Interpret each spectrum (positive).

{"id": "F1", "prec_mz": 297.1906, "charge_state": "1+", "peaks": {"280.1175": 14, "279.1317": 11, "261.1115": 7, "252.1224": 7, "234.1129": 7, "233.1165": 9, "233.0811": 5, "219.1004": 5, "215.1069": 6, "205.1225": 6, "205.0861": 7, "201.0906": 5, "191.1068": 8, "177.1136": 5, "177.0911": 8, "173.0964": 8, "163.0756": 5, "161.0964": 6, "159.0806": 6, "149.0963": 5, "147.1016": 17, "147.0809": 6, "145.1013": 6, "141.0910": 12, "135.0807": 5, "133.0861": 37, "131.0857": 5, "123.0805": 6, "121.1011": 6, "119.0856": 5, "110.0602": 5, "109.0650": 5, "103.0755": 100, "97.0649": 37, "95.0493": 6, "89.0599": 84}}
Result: Low-mass fragments fit 147.1016 C7H15O3+, 133.0861 C6H13O3+, 103.0755 C5H11O2+, 97.0649 C6H9O+, 95.0493 C6H7O+, 89.0599 C4H9O2+. Commonly read as 133.0861 (polyethylene glycol unit), 89.0599 (polyethylene glycol unit), though other structures fit. No confident formula. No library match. Elutes at 219 s.

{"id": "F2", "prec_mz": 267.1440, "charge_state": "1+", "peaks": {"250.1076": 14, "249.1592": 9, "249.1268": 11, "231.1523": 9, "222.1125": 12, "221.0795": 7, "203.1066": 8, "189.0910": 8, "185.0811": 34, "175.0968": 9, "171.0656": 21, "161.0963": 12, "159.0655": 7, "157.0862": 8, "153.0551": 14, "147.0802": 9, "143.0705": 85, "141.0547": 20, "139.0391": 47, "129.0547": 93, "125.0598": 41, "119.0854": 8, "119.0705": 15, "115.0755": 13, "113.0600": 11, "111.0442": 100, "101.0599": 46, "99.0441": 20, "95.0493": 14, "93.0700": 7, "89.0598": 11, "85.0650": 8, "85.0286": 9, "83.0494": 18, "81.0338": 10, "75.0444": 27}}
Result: Low-mass fragments fit 119.0705 C5H11O3+, 115.0755 C6H11O2+, 101.0599 C5H9O2+, 89.0598 C4H9O2+, 85.0650 C5H9O+, 75.0444 C3H7O2+. No confident formula. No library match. Elutes at 219 s.

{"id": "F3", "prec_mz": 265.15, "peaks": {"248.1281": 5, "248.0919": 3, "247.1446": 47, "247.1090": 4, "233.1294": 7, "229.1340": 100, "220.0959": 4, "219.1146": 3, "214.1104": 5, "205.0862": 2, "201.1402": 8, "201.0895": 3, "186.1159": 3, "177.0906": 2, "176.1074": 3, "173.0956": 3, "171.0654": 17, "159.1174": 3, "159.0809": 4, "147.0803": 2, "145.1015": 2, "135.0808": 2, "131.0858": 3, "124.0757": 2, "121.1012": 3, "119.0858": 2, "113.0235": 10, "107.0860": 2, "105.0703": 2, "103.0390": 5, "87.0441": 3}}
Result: No confident formula. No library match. Elutes at 219 s.

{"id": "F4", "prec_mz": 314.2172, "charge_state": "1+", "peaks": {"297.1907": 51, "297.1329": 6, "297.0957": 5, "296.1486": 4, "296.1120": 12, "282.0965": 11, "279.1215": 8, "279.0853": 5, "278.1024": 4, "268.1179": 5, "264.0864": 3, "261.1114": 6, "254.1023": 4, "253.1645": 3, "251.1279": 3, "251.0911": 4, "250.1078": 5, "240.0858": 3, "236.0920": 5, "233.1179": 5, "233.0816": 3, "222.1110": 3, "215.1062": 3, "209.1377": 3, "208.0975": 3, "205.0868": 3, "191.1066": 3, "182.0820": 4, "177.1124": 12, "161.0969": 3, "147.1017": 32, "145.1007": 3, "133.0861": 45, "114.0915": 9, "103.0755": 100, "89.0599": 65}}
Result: Low-mass fragments fit 114.0915 C6H12NO+, 103.0755 C5H11O2+, 89.0599 C4H9O2+. Commonly read as 89.0599 (polyethylene glycol unit), though other structures fit. No confident formula. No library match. Elutes at 220 s.

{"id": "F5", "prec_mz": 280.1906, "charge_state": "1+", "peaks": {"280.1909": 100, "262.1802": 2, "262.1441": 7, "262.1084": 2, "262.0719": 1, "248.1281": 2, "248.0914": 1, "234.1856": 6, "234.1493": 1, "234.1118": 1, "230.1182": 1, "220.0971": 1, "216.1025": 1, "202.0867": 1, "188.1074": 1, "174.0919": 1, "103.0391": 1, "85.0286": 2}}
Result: Low-mass fragments fit 103.0391 C4H7O3+, 85.0286 C4H5O2+. No confident formula. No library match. Elutes at 221 s.

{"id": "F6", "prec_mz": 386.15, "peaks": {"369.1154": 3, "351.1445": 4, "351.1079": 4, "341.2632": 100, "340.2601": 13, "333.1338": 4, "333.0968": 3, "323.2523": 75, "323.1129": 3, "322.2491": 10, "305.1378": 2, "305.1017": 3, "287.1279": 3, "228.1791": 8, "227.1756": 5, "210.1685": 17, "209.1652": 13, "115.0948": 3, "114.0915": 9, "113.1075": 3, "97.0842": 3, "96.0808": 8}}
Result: Reads as metal adduct ion. Elutes at 221 s.

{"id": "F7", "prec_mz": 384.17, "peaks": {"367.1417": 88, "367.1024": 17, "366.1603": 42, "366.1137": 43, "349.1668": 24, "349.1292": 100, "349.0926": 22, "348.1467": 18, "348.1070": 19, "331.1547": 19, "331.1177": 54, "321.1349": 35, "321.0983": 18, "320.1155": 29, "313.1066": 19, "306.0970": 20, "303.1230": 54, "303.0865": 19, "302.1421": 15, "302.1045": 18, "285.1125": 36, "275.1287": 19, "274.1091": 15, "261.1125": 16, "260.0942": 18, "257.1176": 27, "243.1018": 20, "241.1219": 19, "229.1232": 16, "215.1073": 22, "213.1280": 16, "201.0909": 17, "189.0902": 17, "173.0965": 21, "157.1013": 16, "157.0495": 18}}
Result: Low-mass fragments fit 157.1013 C12H13+. No confident formula. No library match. Elutes at 222 s.

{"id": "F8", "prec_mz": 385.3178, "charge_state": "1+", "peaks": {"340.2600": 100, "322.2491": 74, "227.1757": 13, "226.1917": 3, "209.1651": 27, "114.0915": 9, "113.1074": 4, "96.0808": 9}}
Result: Low-mass fragments fit 114.0915 C6H12NO+, 96.0808 C6H10N+. No confident formula. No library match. Elutes at 222 s.

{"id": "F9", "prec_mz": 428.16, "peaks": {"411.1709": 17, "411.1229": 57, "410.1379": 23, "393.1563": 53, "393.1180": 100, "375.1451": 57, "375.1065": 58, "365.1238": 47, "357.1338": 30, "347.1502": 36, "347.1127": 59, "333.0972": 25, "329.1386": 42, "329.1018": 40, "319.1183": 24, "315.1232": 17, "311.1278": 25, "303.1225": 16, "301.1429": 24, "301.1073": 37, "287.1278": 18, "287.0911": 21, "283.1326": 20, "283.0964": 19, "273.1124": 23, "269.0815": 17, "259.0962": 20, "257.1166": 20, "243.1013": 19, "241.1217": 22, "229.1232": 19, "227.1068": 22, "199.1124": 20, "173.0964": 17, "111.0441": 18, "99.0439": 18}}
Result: Reads as metal adduct ion. A better scan would help confirm this. Elutes at 225 s.

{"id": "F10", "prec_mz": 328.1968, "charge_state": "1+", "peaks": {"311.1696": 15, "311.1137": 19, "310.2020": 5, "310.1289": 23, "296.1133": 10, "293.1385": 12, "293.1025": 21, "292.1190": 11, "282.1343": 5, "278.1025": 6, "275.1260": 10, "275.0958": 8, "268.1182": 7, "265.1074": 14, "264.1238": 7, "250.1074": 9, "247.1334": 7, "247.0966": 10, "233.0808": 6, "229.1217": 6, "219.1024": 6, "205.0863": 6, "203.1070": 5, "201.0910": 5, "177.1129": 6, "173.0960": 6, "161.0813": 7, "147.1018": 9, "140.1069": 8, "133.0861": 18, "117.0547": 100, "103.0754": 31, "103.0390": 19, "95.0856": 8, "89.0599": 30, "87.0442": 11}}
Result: Low-mass fragments fit 147.1018 C7H15O3+, 133.0861 C6H13O3+, 117.0547 C5H9O3+, 103.0754 C5H11O2+, 103.0390 C4H7O3+, 95.0856 C7H11+, 89.0599 C4H9O2+, 87.0442 C4H7O2+. Commonly read as 133.0861 (polyethylene glycol unit), 89.0599 (polyethylene glycol unit), though other structures fit. No confident formula. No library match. Elutes at 226 s.

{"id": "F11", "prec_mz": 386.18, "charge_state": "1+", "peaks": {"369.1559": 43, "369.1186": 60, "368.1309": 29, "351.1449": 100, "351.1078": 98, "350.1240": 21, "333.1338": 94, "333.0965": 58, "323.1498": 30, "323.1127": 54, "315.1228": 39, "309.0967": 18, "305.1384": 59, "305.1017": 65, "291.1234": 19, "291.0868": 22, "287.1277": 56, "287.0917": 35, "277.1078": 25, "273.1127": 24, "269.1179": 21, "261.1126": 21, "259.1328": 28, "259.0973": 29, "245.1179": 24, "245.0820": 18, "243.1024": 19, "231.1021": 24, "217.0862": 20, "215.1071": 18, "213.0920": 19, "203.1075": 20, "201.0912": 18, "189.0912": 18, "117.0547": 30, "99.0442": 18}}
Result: Low-mass fragments fit 117.0547 C5H9O3+, 99.0442 C5H7O2+. No confident formula. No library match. Elutes at 228 s.

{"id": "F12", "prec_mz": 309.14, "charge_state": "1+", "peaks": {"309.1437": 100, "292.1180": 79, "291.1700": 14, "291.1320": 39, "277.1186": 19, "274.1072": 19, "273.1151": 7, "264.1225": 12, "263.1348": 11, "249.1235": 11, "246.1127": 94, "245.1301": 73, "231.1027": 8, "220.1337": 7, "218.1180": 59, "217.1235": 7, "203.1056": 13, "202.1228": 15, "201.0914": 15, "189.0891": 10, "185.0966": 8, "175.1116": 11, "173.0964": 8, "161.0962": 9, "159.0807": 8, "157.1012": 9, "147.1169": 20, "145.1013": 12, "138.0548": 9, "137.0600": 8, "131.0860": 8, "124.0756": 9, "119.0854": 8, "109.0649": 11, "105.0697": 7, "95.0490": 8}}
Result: Probably not a sample metabolite as such: calcium adduct ion, CaC10H27N3O3S+. Elutes at 228 s.

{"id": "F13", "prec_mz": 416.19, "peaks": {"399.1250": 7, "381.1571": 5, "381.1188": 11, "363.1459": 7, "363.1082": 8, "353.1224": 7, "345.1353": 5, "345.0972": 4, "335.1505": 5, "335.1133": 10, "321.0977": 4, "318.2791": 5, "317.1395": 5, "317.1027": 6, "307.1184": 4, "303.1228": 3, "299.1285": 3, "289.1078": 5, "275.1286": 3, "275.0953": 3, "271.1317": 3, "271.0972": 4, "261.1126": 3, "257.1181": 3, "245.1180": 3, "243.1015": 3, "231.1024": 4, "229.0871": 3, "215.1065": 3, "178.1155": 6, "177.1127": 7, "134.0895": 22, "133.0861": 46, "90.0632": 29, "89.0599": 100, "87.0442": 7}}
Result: Low-mass fragments fit 133.0861 C6H13O3+, 89.0599 C4H9O2+, 87.0442 C4H7O2+. Commonly read as 133.0861 (polyethylene glycol unit), 89.0599 (polyethylene glycol unit), though other structures fit. No confident formula. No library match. Elutes at 229 s.

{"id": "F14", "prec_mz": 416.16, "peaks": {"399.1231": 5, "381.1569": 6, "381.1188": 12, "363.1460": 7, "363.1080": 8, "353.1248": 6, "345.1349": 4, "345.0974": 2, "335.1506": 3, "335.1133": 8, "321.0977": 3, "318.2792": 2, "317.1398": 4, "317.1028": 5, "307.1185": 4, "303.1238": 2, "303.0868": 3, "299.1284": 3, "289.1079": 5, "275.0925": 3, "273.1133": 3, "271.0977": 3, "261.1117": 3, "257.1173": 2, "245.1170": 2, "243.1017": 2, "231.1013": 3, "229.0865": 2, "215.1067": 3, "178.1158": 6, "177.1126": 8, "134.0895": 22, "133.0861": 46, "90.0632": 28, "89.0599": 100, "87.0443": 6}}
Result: Low-mass fragments fit 133.0861 C6H13O3+, 89.0599 C4H9O2+, 87.0443 C4H7O2+. Commonly read as 133.0861 (polyethylene glycol unit), 89.0599 (polyethylene glycol unit), though other structures fit. No confident formula. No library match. Elutes at 229 s.

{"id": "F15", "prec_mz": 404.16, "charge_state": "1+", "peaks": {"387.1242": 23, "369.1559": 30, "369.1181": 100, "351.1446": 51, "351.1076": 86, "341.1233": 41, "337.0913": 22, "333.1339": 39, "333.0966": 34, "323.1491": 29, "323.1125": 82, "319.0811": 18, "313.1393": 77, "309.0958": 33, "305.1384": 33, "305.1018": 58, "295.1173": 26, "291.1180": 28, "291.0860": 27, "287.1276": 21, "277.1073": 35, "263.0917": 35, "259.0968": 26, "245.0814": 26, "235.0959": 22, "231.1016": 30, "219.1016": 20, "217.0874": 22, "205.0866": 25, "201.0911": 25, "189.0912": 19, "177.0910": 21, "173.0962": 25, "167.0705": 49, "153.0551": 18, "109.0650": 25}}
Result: Reads as metal adduct ion. Elutes at 230 s.

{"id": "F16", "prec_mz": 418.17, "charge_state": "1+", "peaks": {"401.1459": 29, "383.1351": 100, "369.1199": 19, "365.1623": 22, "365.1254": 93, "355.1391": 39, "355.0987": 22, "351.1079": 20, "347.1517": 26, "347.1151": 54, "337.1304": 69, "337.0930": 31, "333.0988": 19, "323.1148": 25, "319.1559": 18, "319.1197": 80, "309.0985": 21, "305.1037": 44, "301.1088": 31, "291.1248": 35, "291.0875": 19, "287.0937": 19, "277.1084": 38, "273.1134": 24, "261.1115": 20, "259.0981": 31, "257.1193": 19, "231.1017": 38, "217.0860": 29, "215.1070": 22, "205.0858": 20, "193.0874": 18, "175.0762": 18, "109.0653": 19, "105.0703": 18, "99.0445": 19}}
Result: Low-mass fragments fit 109.0653 C7H9O+, 105.0703 C8H9+, 99.0445 C5H7O2+. No confident formula. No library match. Elutes at 230 s.

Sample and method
Source given for the study: environmental samples
Mass spectrometer: Q Exactive
Sample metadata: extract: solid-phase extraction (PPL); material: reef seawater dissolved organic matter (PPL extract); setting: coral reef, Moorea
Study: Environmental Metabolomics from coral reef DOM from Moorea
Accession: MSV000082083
